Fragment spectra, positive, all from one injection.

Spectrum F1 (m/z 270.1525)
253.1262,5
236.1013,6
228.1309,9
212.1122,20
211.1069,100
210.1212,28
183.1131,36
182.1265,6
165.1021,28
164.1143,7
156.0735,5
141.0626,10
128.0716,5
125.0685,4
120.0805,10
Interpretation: Ion formula probably C11H20N5O3+. Observed at 2.0 min.
Assigned peaks: 211.1069 = C10H15N2O3+ | 210.1212 = C10H16N3O2+ | 183.1131 = C9H15N2O2+ | 165.1021 = C9H13N2O+ | 128.0716 = C6H10NO2+ | 120.0805 = C8H10N+

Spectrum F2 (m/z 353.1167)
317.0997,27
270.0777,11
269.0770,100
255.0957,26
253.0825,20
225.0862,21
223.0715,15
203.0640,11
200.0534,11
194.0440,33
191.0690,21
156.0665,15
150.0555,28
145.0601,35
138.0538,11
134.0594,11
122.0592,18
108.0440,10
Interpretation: Ranked ion formulas (unconfirmed): C16H21N2O5S+ (score 0.18, explains 94%). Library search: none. Observed at 2.1 min.

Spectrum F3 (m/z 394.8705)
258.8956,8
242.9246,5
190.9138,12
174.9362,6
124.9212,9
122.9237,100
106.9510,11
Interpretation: Likely inorganic or metal-containing ion. Observed at 1.2 min.

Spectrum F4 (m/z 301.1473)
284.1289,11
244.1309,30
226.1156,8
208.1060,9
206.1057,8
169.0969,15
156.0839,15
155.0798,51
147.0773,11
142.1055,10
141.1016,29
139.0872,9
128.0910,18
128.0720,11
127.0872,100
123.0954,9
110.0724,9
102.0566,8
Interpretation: By mass alone: 102.0566 C4H8NO2+. No formula scored well. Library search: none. Observed at 2.2 min.

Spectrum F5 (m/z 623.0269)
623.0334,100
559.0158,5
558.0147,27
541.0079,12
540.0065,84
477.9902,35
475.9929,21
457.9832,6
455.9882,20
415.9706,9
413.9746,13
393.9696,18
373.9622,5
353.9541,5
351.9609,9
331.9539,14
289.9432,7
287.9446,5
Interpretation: Likely inorganic or metal-containing ion. Observed at 1.7 min.

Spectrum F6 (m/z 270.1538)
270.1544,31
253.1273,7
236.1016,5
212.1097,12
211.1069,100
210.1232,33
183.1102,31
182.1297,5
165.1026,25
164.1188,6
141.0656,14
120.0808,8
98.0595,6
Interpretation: Ion C11H20N5O3+, likely [M+H]+ of C11H19N5O3; structure open. Observed at 2.0 min.
Assigned peaks: 270.1544 = C11H20N5O3+ precursor | 253.1273 = C11H17N4O3+ | 211.1069 = C10H15N2O3+ | 210.1232 = C10H16N3O2+ | 182.1297 = C9H16N3O+ | 165.1026 = C9H13N2O+ | 164.1188 = C9H14N3+ | 141.0656 = C6H9N2O2+ | 120.0808 = C8H10N+ | 98.0595 = C5H8NO+

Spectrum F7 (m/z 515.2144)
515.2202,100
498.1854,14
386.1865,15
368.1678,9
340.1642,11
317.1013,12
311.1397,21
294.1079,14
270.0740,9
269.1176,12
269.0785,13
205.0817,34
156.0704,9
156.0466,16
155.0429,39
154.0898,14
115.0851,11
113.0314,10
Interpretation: Mass differences fit NH3 to 498.1854. By mass alone: 115.0851 C5H11N2O+. Ranked ion formulas (unconfirmed): C21H37N2NaO9P+ (score 0.10, explains 96%). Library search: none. Observed at 2.8 min.

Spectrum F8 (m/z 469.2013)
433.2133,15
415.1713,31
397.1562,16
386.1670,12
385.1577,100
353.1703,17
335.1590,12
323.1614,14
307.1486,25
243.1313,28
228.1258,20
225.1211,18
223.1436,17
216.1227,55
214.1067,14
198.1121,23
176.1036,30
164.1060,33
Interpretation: Mass differences fit 3 H2O to 415.1713, C6H10O5 to 307.1486. No formula scored well. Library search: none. Observed at 2.6 min.

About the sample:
Species named by the depositors: Colostethus panamansis
MS platform: maXis
Setting: ventral skin
Medium: R2A broth
Extract: ethyl acetate
Title: 3D molecular cartography of the Panamanian rocket frog Colostethus panamansis (Dendrobatidae)
